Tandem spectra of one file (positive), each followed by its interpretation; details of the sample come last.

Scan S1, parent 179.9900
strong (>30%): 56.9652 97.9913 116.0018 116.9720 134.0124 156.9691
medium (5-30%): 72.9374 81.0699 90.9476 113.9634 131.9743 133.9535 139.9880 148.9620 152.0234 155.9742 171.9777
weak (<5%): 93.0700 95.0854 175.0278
Reads as inorganic or metal-containing ion. Elutes at 6.6 min.

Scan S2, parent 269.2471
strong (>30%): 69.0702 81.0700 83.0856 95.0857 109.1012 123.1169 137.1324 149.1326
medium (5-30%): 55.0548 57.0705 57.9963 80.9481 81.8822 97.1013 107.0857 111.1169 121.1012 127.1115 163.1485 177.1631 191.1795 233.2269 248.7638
Likely formula C17H32O2 ([M+H]+, ion C17H33O2+). Elutes at 6.6 min.
Annotated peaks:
55.0548 C4H7+
57.0705 C4H9+
69.0702 C5H9+
81.0700 C6H9+ (loss of C11H24O2)
83.0856 C6H11+ (loss of C11H22O2)
95.0857 C7H11+ (loss of C10H22O2)
97.1013 C7H13+ (loss of C10H20O2)
107.0857 C8H11+ (loss of C9H22O2)
109.1012 C8H13+ (loss of C9H20O2)
111.1169 C8H15+ (loss of C9H18O2)
121.1012 C9H13+ (loss of C8H20O2)
123.1169 C9H15+ (loss of C8H18O2)
127.1115 C8H15O+ (loss of C9H18O)
137.1324 C10H17+ (loss of C7H16O2)
191.1795 C14H23+ (loss of C3H10O2)
233.2269 C17H29+ (loss of 2 H2O)
Structure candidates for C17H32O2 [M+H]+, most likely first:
16% CC(O)CC1C(C)(O)CCC2C(C)(C)CCCC21C
84% none of these

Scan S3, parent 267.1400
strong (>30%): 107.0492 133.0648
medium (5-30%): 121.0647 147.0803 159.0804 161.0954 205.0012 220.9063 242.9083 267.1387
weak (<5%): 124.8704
Best ion formula, uncertain: C18H19O2+. Elutes at 5.2 min.
Annotated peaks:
107.0492 C7H7O+ (loss of C11H12O)
121.0647 C8H9O+ (loss of C10H10O)
133.0648 C9H9O+ (loss of C9H10O)
147.0803 C10H11O+ (loss of C8H8O)
159.0804 C11H11O+ (loss of C7H8O)
161.0954 C11H13O+ (loss of C7H6O)
267.1387 C18H19O2+ (precursor)
Structure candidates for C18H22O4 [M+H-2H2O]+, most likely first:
20% Enterodiol, OCC(Cc1cccc(O)c1)C(CO)Cc1cccc(O)c1
80% none of these

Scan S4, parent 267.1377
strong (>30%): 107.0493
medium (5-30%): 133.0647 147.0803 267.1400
Likely formula C18H18O2 ([M+H]+, ion C18H19O2+). Elutes at 5.7 min.
Annotated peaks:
107.0493 C7H7O+ (loss of C11H12O)
133.0647 C9H9O+ (loss of C9H10O)
147.0803 C10H11O+ (loss of C8H8O)
267.1400 C18H19O2+ (precursor)
Structure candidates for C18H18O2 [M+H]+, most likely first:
4% 4b,5,6,10b,11,12-hexahydrochrysene-2,8-diol, Oc1ccc2c(c1)CCC1c3ccc(O)cc3CCC21
4% Oc1ccc2c(c1)CCC1(C2)Cc2ccc(O)cc2C1
4% Oc1ccc2c(c1)CC1(CC2)Cc2ccc(O)cc2C1
88% none of these

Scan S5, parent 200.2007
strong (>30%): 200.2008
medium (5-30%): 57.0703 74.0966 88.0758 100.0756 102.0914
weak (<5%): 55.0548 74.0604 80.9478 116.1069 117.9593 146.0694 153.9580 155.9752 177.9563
Likely formula C12H25NO ([M+H]+, ion C12H26NO+). Elutes at 6.0 min.
Annotated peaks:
55.0548 C4H7+ (loss of C8H19NO)
57.0703 C4H9+ (loss of C8H17NO)
74.0604 C3H8NO+ (loss of C9H18)
74.0966 C4H12N+ (loss of C8H14O)
88.0758 C4H10NO+ (loss of C8H16)
100.0756 C5H10NO+ (loss of C7H16)
102.0914 C5H12NO+ (loss of C7H14)
116.1069 C6H14NO+ (loss of C6H12)
200.2008 C12H26NO+ (precursor)
Structure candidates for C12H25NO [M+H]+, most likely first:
23% N,N-diethyloctanamide, CCCCCCCC(=O)N(CC)CC
4% Dodecanamide, CCCCCCCCCCCC(N)=O
73% none of these

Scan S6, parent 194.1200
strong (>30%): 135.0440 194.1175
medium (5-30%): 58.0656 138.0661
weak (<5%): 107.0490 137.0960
Likely formula C11H15NO2 ([M+H]+, ion C11H16NO2+). Elutes at 3.9 min.
Annotated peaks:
58.0656 C3H8N+ (loss of C8H8O2)
107.0490 C7H7O+ (loss of C4H9NO)
135.0440 C8H7O2+ (loss of C3H9N)
137.0960 C9H13O+ (loss of C2H3NO)
194.1175 C11H16NO2+ (precursor)
Structure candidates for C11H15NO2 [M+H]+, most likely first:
17% Butyl 4-aminobenzoate, CCCCOC(=O)c1ccc(N)cc1
4% pentyl pyridine-4-carboxylate, CCCCCOC(=O)c1ccncc1
79% none of these

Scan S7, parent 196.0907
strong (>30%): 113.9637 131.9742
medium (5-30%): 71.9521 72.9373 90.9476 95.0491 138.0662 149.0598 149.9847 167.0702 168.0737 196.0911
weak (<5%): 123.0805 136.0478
No annotation. Elutes at 5.5 min.

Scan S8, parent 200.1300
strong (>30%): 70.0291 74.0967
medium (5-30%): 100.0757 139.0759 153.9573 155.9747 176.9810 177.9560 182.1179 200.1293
Unknown. Elutes at 4.4 min.

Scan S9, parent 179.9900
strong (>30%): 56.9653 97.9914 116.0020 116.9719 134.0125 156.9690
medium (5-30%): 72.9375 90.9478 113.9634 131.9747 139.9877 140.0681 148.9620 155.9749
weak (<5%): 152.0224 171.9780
Reads as inorganic or metal-containing ion. Elutes at 5.5 min.

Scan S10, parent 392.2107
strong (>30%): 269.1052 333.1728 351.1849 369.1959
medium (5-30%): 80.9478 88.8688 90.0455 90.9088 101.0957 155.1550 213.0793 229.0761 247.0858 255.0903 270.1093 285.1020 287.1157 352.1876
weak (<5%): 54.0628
Probably not a sample metabolite as such: iron adduct ion, FeC18H37N2O2Na+. Elutes at 6.5 min.

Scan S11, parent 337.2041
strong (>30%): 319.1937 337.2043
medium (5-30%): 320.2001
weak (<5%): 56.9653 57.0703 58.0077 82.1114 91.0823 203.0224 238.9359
Neutral losses: H2O to 319.1937. Ranked ion formulas (unconfirmed): C16H33O5S+, score 0.21; C19H30ClN2O+, score 0.20; C18H30N2O2P+, score 0.09. Elutes at 6.5 min.

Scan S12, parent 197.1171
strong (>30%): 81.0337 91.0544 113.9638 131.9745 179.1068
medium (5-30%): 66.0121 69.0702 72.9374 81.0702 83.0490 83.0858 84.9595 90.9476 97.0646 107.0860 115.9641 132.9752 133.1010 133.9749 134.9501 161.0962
The ion is C11H17O3+. Elutes at 5.5 min.

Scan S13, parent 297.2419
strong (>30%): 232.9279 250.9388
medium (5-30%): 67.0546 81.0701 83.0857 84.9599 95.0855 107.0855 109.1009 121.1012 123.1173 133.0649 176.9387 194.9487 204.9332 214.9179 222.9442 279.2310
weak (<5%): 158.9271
The ion is C18H33O3+. Much of the strong signal is not assigned to this ion. Elutes at 5.3 min.

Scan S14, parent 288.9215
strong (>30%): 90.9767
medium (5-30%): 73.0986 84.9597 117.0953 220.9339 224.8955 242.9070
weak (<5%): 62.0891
Reads as inorganic or metal-containing ion. A better scan would help confirm this. Elutes at 5.2 min.

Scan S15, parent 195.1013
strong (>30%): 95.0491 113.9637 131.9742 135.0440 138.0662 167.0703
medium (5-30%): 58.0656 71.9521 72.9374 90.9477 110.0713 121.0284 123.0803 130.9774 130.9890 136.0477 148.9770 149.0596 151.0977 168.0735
Likely formula C11H14O3 ([M+H]+, ion C11H15O3+). Elutes at 5.6 min.

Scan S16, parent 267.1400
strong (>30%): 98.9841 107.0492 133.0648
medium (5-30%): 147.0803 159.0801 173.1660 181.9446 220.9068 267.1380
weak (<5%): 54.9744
Best ion formula, uncertain: C18H19O2+. Elutes at 6.2 min.
Annotated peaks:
107.0492 C7H7O+ (loss of C11H12O)
133.0648 C9H9O+ (loss of C9H10O)
147.0803 C10H11O+ (loss of C8H8O)
159.0801 C11H11O+ (loss of C7H8O)
267.1380 C18H19O2+ (precursor)
Structure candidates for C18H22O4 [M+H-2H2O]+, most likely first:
20% Enterodiol, OCC(Cc1cccc(O)c1)C(CO)Cc1cccc(O)c1
80% none of these

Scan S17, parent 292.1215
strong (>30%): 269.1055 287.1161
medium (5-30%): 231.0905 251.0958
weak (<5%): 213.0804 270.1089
Reads as metal adduct ion. Elutes at 6.4 min.

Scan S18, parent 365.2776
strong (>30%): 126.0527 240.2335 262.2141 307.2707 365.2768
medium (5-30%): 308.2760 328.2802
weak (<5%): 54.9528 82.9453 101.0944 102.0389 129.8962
The ion is C19H38N2NaO3+. Elutes at 4.9 min.

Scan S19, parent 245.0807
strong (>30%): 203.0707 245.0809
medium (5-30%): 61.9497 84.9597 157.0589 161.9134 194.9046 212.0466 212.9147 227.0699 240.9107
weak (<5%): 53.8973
Best ion formula, uncertain: C14H13O4+. A better scan would help confirm this. Elutes at 3.8 min.
Annotated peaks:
203.0707 C12H11O3+ (loss of C2H2O)
212.0466 C13H8O3+•
227.0699 C14H11O3+ (loss of H2O)
245.0809 C14H13O4+ (precursor)

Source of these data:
Instrument: Q Exactive
Study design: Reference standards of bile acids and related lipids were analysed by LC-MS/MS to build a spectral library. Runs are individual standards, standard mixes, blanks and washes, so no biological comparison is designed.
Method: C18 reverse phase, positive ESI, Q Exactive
Run type: standard
Material: oleic acid
Study: ONR Primary Bile acids
Accession: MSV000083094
